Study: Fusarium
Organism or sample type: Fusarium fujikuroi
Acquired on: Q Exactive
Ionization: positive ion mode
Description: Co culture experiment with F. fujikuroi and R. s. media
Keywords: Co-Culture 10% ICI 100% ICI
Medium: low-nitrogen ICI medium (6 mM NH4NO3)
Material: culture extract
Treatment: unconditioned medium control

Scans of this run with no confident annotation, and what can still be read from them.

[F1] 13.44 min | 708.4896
57.0710  3215 (C4H9+)
87.0449  2284 (C4H7O2+)
89.0606  9999 (C4H9O2+)
121.0652  1237 (C8H9O+)
133.0864  5605 (C6H13O3+)
147.0807  1021 (C10H11O+)
165.0910  1351 (C10H13O2+)
227.0833  4043
233.1900  2915 (C16H25O+)
277.2163  3618 (C18H29O2+)
Annotation: [M+NH4]+ of C36H66O12; a weak lead is Octoxynol-11, CC(C)(C)CC(C)(C)c1ccc(OCCOCCOCCOCCOCCOCCOCCOCCOCCOCCOCCO)cc1 or something close to it.
Ranked candidates for C36H66O12 [M+NH4]+: Octoxynol-11, CC(C)(C)CC(C)(C)c1ccc(OCCOCCOCCOCCOCCOCCOCCOCCOCCOCCOCCO)cc1 (0.11); CCCCCCCCc1ccc(OCCOCCOCCOCCOCCOCCOCCOCCOCCOCCOCCO)cc1 (0.05); something else (0.84)

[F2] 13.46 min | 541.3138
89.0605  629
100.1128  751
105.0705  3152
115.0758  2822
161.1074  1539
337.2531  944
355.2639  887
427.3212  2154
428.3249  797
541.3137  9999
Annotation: Low-mass fragments fit 161.1074 C10H13N2+, 105.0705 C8H9+, 100.1128 C6H14N+, 89.0605 C4H9O2+. No confident formula. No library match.

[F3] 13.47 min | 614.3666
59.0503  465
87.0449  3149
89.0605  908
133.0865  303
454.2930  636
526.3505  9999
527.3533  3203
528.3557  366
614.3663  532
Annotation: Low-mass fragments fit 89.0605 C4H9O2+, 87.0449 C4H7O2+. No confident formula. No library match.

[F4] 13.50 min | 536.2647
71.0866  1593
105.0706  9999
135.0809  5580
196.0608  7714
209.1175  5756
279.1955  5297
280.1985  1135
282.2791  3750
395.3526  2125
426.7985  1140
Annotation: Low-mass fragments fit 105.0706 C8H9+, 71.0866 C5H11+. No confident formula. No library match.

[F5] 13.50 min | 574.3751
57.0710  1745 (C4H9+)
71.0865  2009 (C5H11+)
85.1020  2387 (C6H13+)
89.0606  9999
133.0865  3877
413.2666  2036
468.3474  3637 (C30H46NO3+)
485.3236  3801
486.3496  1428
556.3639  1597 (C33H50NO6+ (H2O lost))
Annotation: Ion formula probably C33H52NO7+. This scan alone may not settle the call.

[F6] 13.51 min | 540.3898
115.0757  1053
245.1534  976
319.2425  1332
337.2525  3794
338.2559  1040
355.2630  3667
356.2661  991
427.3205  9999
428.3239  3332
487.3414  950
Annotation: C30H54NO7+; most likely C30H50O7 as [M+NH4]+. No structure assigned. Much of the strong signal is not assigned to this ion.

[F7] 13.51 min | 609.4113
89.0606  1123
321.2581  1110 (C24H33+)
339.2669  1737 (C19H35N2O3+)
414.2999  2519 (C26H40NO3+)
468.3473  9999 (C30H46NO3+)
469.3504  3557
486.3571  1548
556.3637  5908 (C33H50NO6+ (2 H2O + NH3 lost))
557.3675  2536
574.3727  3017 (C33H52NO7+ (H2O + NH3 lost))
Annotation: C33H57N2O8+; most likely C33H53NO8 as [M+NH4]+. No structure assigned.
Ranked candidates for C33H53NO8 [M+NH4]+: CC(CCC(=O)NCC(=O)O)C1CCC2C3CCC4CC(OC(=O)CCCCCC(=O)O)CCC4(C)C3CC(O)C12C (in silico) (0.05); CC(CCC(=O)NCC(=O)O)C1CCC2C3C(O)CC4CC(OC(=O)CCCCCC(=O)O)CCC4(C)C3CCC12C (in silico) (0.05); something else (0.90)

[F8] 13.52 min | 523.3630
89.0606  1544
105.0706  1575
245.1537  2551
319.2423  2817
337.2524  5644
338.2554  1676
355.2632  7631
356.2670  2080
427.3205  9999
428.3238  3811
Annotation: C30H51O7+; most likely C30H50O7 as [M+H]+. No structure assigned. Much of the strong signal is not assigned to this ion.

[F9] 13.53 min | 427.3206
73.0658  5449 (C4H9O+)
100.1128  4780
101.0604  5048 (C5H9O2+)
105.0706  5864 (C8H9+)
127.0758  6230 (C7H11O2+)
311.0552  5663
337.2532  5634 (C24H33O+ (C4H10O2 lost))
355.2634  7963 (C24H35O2+ (C4H8O lost))
357.2775  4399
427.3208  9999 (C28H43O3+ (precursor))
Annotation: Likely CC(CCC(=O)OCC=CCO)C1CCC2C3CCC4CC(O)CCC4(C)C3CC(O)C12C or a close isomer (C28H46O5, [M+H-2H2O]+).
Ranked candidates for C28H46O5 [M+H-2H2O]+: CC(CCC(=O)OCC=CCO)C1CCC2C3CCC4CC(O)CCC4(C)C3CC(O)C12C (0.15); CC(CCC(=O)OCC=CCO)C1CCC2C3C(O)CC4CCCCC4(C)C3CC(O)C12C (0.07); CC(CCC(=O)OCC=CCO)C1CCC2C3C(O)CC4CC(O)CCC4(C)C3CCC12C (0.04); something else (0.74)

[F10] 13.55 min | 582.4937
57.0710  3313 (C4H9+)
60.0567  5810
71.0865  5551 (C5H11+)
73.0658  2041 (C4H9O+)
85.1019  3891 (C6H13+)
89.0605  9999
132.1020  2656
337.2522  4333
468.3469  5795
469.3488  2386
Annotation: Ion formula probably C31H68NO8+.

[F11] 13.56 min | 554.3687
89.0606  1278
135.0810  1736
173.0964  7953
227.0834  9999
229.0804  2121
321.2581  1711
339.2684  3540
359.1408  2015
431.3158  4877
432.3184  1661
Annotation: Ion formula probably C30H52NO8+. This scan alone may not settle the call.

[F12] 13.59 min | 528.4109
57.0710  1237 (C4H9+)
71.0866  2242 (C5H11+)
73.0659  815 (C4H9O+)
85.1020  2062 (C6H13+)
87.0447  699 (C4H7O2+)
89.0606  9999 (C4H9O2+)
133.0864  4465 (C6H13O3+)
177.1125  1235 (C8H17O4+)
241.1211  752
389.3046  691
Annotation: [M+NH4]+ of C26H54O9; a weak lead is CCCCCCCCCCOCCOCCOCCOCCOCCOCCOCCOCCO or something close to it. Likely class: Organooxygen compounds.
Ranked candidates for C26H54O9 [M+NH4]+: CCCCCCCCCCOCCOCCOCCOCCOCCOCCOCCOCCO (0.69); something else (0.31)

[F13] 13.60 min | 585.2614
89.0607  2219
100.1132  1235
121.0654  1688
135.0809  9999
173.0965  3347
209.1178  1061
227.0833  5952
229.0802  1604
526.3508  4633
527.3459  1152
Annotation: Low-mass fragments fit 121.0654 C8H9O+, 100.1132 C6H14N+, 89.0607 C4H9O2+. No confident formula. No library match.

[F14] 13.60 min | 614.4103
59.0503  1420 (C3H7O+)
71.0866  311
87.0449  9999 (C4H7O2+)
88.0483  387
89.0605  662 (C4H9O2+)
90.0922  687
526.3505  6855 (C29H50O8+•)
527.3533  2362
528.3560  490
Annotation: Ion formula probably C29H60NO12+.
Ranked candidates for C29H56O12 [M+NH4]+: CCCCCCCCC(=O)OCCOCCOCCOCCOCCOCCOCCOCCOCCOC(C)=O (0.18); something else (0.82)

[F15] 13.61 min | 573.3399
86.0609  887
89.0606  2527
100.1129  859
133.0867  888
163.0755  929 (C10H11O2+)
413.2666  898 (C24H38NaO4+)
468.3459  1356
485.3237  9999 (C28H46NaO5+ (C3H4O3 lost))
486.3254  2937
573.3373  810 (C31H50NaO8+ (precursor))
Annotation: Ion formula probably C31H50NaO8+. This ion alone may not settle the call.
